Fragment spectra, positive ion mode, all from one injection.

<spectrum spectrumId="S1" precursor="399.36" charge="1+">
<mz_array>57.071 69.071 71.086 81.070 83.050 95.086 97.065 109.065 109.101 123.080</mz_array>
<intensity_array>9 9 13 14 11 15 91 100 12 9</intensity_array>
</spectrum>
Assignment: Small ions: 123.080 C8H11O+, 109.101 C8H13+, 109.065 C7H9O+, 97.065 C6H9O+, 95.086 C7H11+, 83.050 C5H7O+, 81.070 C6H9+, 71.086 C5H11+, 69.071 C5H9+. RT = 579 s

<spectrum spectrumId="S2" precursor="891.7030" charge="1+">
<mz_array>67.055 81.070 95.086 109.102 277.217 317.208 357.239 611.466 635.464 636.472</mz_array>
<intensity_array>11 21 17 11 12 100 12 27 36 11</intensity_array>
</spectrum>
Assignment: Small ions: 109.102 C8H13+, 95.086 C7H11+, 81.070 C6H9+, 67.055 C5H7+. RT = 643 s

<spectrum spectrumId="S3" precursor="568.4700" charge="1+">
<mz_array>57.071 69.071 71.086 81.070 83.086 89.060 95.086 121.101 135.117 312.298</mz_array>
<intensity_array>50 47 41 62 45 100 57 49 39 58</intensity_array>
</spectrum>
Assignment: Small ions: 95.086 C7H11+, 89.060 C4H9O2+, 83.086 C6H11+, 81.070 C6H9+, 71.086 C5H11+, 69.071 C5H9+. Often a marker: 89.060 (polyethylene glycol unit); isomers are possible. RT = 505 s

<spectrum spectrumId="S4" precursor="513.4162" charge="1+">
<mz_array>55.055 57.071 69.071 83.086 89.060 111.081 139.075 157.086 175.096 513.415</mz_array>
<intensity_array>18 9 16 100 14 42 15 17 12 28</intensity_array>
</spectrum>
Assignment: Small ions: 157.086 C8H13O3+, 111.081 C7H11O+, 89.060 C4H9O2+, 83.086 C6H11+, 69.071 C5H9+. RT = 492 s

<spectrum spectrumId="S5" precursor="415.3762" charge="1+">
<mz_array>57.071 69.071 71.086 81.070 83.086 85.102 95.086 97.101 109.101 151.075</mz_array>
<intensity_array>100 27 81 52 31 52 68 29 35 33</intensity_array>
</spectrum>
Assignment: Small ions: 109.101 C8H13+, 97.101 C7H13+, 95.086 C7H11+, 85.102 C6H13+, 83.086 C6H11+, 81.070 C6H9+, 71.086 C5H11+, 69.071 C5H9+, 57.071 C4H9+. RT = 538 s

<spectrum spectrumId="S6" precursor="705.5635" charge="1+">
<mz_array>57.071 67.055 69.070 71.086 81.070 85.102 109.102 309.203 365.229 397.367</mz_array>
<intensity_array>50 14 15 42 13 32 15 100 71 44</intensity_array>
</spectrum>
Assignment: Small ions: 109.102 C8H13+, 85.102 C6H13+, 81.070 C6H9+, 71.086 C5H11+, 69.070 C5H9+, 67.055 C5H7+, 57.071 C4H9+. RT = 644 s

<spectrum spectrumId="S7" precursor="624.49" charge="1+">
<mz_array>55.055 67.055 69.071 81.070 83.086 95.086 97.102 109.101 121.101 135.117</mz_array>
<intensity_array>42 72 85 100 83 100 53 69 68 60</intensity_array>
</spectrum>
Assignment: Small ions: 109.101 C8H13+, 97.102 C7H13+, 95.086 C7H11+, 83.086 C6H11+, 81.070 C6H9+, 69.071 C5H9+, 67.055 C5H7+, 55.055 C4H7+. RT = 495 s

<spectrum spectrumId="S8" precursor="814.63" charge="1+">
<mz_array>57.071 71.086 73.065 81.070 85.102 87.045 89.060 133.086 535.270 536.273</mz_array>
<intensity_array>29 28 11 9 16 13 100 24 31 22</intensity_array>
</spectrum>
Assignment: Small ions: 89.060 C4H9O2+, 87.045 C4H7O2+, 85.102 C6H13+, 81.070 C6H9+, 73.065 C4H9O+, 71.086 C5H11+. Often a marker: 89.060 (polyethylene glycol unit); isomers are possible. RT = 487 s

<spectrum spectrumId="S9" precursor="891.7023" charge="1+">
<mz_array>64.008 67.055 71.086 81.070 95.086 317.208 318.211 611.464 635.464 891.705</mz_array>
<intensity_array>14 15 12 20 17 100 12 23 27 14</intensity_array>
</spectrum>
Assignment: Small ions: 95.086 C7H11+, 81.070 C6H9+, 71.086 C5H11+, 67.055 C5H7+. RT = 617 s

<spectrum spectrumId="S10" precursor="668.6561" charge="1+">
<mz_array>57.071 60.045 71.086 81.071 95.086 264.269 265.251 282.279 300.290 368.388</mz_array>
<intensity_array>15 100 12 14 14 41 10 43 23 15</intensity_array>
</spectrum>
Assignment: Small ions: 95.086 C7H11+, 81.071 C6H9+, 71.086 C5H11+. RT = 507 s

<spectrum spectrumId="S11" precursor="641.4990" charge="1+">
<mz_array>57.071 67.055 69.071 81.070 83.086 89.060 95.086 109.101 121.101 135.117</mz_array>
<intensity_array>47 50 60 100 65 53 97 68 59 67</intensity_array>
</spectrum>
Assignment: Small ions: 109.101 C8H13+, 95.086 C7H11+, 89.060 C4H9O2+, 83.086 C6H11+, 81.070 C6H9+, 69.071 C5H9+, 67.055 C5H7+. Often a marker: 89.060 (polyethylene glycol unit); isomers are possible. RT = 495 s

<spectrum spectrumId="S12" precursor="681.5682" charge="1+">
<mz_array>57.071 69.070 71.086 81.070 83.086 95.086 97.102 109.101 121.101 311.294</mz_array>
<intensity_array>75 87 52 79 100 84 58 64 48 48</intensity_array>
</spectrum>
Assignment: Small ions: 109.101 C8H13+, 97.102 C7H13+, 95.086 C7H11+, 83.086 C6H11+, 81.070 C6H9+, 71.086 C5H11+, 69.070 C5H9+, 57.071 C4H9+. RT = 530 s

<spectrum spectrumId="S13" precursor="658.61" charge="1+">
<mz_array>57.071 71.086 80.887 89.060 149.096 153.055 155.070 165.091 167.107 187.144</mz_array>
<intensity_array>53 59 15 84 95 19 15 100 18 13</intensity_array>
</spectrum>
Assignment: Small ions: 167.107 C10H15O2+, 165.091 C10H13O2+, 155.070 C8H11O3+, 153.055 C8H9O3+, 149.096 C10H13O+, 89.060 C4H9O2+, 71.086 C5H11+. Often a marker: 89.060 (polyethylene glycol unit); isomers are possible. RT = 631 s

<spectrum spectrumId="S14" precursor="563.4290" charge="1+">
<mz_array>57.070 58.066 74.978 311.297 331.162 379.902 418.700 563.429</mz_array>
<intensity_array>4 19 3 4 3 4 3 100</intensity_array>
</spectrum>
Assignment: Small ions: 58.066 C3H8N+, 57.070 C4H9+. RT = 501 s

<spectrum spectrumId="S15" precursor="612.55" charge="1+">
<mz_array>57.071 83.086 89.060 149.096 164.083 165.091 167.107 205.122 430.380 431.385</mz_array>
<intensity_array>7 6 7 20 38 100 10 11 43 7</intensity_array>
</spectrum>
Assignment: Small ions: 149.096 C10H13O+, 89.060 C4H9O2+, 83.086 C6H11+. RT = 631 s

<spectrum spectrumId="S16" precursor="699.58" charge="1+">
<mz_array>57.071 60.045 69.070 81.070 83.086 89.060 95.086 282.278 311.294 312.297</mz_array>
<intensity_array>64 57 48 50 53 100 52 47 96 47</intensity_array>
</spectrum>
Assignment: Small ions: 95.086 C7H11+, 89.060 C4H9O2+, 83.086 C6H11+, 81.070 C6H9+, 69.070 C5H9+, 60.045 C2H6NO+, 57.071 C4H9+. Often a marker: 89.060 (polyethylene glycol unit); isomers are possible. RT = 530 s

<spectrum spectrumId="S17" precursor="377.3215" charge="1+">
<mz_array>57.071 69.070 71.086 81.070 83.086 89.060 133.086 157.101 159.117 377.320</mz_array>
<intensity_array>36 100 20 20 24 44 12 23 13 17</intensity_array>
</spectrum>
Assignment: Small ions: 157.101 C12H13+, 89.060 C4H9O2+, 83.086 C6H11+, 81.070 C6H9+, 71.086 C5H11+, 69.070 C5H9+, 57.071 C4H9+. Often a marker: 89.060 (polyethylene glycol unit); isomers are possible. RT = 544 s

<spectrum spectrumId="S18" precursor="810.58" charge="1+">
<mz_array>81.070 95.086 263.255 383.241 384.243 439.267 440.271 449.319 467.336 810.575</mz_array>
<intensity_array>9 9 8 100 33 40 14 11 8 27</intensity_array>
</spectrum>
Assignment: Small ions: 95.086 C7H11+, 81.070 C6H9+. RT = 503 s

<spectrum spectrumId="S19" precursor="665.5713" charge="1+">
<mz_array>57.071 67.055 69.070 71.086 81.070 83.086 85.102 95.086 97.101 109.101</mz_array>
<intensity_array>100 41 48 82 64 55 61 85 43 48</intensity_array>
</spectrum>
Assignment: Small ions: 109.101 C8H13+, 97.101 C7H13+, 95.086 C7H11+, 85.102 C6H13+, 83.086 C6H11+, 81.070 C6H9+, 71.086 C5H11+, 69.070 C5H9+, 67.055 C5H7+, 57.071 C4H9+. RT = 637 s

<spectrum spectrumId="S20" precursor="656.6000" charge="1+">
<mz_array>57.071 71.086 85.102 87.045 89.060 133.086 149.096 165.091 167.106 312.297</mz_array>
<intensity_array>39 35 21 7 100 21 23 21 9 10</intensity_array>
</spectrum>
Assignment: Small ions: 149.096 C10H13O+, 89.060 C4H9O2+, 87.045 C4H7O2+, 85.102 C6H13+, 71.086 C5H11+, 57.071 C4H9+. Often a marker: 89.060 (polyethylene glycol unit); isomers are possible. RT = 636 s

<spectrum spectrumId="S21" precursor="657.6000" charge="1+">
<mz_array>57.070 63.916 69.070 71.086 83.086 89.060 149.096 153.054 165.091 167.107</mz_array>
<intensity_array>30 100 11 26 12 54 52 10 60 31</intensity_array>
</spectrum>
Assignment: Small ions: 89.060 C4H9O2+, 83.086 C6H11+, 71.086 C5H11+, 69.070 C5H9+, 57.070 C4H9+. Often a marker: 89.060 (polyethylene glycol unit); isomers are possible. RT = 632 s

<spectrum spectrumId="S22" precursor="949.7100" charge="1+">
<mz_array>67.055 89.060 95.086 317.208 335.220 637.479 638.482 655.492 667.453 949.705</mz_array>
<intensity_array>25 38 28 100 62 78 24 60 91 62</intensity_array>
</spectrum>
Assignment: Small ions: 95.086 C7H11+, 89.060 C4H9O2+, 67.055 C5H7+. Often a marker: 89.060 (polyethylene glycol unit); isomers are possible. RT = 643 s

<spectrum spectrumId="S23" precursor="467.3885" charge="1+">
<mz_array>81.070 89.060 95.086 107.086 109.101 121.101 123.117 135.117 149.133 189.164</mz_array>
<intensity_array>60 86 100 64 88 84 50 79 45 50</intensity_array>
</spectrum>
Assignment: Small ions: 109.101 C8H13+, 107.086 C8H11+, 95.086 C7H11+, 89.060 C4H9O2+, 81.070 C6H9+. Often a marker: 89.060 (polyethylene glycol unit); isomers are possible. RT = 544 s

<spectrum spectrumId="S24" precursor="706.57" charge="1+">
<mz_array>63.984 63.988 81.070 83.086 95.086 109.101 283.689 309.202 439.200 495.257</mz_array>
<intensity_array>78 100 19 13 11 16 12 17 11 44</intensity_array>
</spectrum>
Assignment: Small ions: 109.101 C8H13+, 95.086 C7H11+, 83.086 C6H11+, 81.070 C6H9+. RT = 637 s

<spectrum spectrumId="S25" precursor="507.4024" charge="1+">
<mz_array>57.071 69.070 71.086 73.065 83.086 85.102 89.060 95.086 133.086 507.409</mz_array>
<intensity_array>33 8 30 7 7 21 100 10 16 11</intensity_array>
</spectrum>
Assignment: Small ions: 95.086 C7H11+, 89.060 C4H9O2+, 85.102 C6H13+, 83.086 C6H11+, 73.065 C4H9O+, 71.086 C5H11+, 69.070 C5H9+. Often a marker: 89.060 (polyethylene glycol unit); isomers are possible. RT = 495 s

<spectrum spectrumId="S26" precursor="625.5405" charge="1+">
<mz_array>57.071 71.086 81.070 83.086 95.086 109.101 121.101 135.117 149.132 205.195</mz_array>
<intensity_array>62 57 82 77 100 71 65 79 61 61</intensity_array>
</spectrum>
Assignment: Small ions: 109.101 C8H13+, 95.086 C7H11+, 83.086 C6H11+, 81.070 C6H9+, 71.086 C5H11+, 57.071 C4H9+. RT = 584 s

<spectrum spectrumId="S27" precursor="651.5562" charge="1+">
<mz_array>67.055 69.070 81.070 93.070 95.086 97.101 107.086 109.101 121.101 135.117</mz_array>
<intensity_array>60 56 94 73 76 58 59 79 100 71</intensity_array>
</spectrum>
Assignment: Small ions: 109.101 C8H13+, 107.086 C8H11+, 97.101 C7H13+, 95.086 C7H11+, 93.070 C7H9+, 81.070 C6H9+, 69.070 C5H9+, 67.055 C5H7+. RT = 536 s

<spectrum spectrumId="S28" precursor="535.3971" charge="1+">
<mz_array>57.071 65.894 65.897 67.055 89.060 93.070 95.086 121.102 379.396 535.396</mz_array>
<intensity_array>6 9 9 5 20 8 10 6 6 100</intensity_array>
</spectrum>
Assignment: Small ions: 95.086 C7H11+, 93.070 C7H9+, 89.060 C4H9O2+, 67.055 C5H7+, 57.071 C4H9+. Often a marker: 89.060 (polyethylene glycol unit); isomers are possible. RT = 492 s

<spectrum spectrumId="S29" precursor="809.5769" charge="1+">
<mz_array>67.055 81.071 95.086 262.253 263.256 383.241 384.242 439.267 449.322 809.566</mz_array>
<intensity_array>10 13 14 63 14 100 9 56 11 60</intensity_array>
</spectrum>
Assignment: Small ions: 95.086 C7H11+, 81.071 C6H9+, 67.055 C5H7+. RT = 504 s

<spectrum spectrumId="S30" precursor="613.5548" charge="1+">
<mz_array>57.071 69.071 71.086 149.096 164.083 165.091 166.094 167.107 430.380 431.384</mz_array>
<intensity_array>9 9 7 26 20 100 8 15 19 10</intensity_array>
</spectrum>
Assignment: Small ions: 149.096 C10H13O+, 71.086 C5H11+, 69.071 C5H9+. RT = 633 s

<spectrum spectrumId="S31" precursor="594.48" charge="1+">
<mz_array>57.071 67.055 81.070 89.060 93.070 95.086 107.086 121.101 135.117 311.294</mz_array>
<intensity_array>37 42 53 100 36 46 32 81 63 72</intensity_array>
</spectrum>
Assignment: Small ions: 107.086 C8H11+, 95.086 C7H11+, 93.070 C7H9+, 89.060 C4H9O2+, 81.070 C6H9+, 67.055 C5H7+. Often a marker: 89.060 (polyethylene glycol unit); isomers are possible. RT = 511 s

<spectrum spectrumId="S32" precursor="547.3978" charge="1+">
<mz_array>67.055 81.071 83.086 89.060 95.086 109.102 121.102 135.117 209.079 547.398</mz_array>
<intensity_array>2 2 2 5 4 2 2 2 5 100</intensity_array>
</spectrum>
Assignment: Small ions: 109.102 C8H13+, 95.086 C7H11+, 89.060 C4H9O2+, 83.086 C6H11+, 81.071 C6H9+, 67.055 C5H7+. Often a marker: 89.060 (polyethylene glycol unit); isomers are possible. RT = 493 s

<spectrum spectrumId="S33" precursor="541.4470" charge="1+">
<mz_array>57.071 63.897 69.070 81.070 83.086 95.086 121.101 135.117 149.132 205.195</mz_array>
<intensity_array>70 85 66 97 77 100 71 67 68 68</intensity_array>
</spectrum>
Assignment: Small ions: 95.086 C7H11+, 83.086 C6H11+, 81.070 C6H9+, 69.070 C5H9+, 57.071 C4H9+. RT = 501 s

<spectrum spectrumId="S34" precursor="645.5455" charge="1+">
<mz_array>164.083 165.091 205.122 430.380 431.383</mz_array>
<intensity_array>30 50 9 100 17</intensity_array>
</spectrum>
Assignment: No confident match or formula. RT = 629 s

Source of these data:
Species: Euphorbiaceae
MS platform: Q-Exactive Plus
Preparation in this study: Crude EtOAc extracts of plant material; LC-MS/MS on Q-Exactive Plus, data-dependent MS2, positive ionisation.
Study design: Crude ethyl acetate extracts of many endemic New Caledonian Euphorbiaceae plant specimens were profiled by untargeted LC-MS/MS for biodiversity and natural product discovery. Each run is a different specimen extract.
Extract: ethyl acetate
Setting: New Caledonia
Method: Q-Exactive Plus, ddMS2, positive mode
Material: plant crude extract
Project: New Caledonian Euphorbiaceae part2
Repository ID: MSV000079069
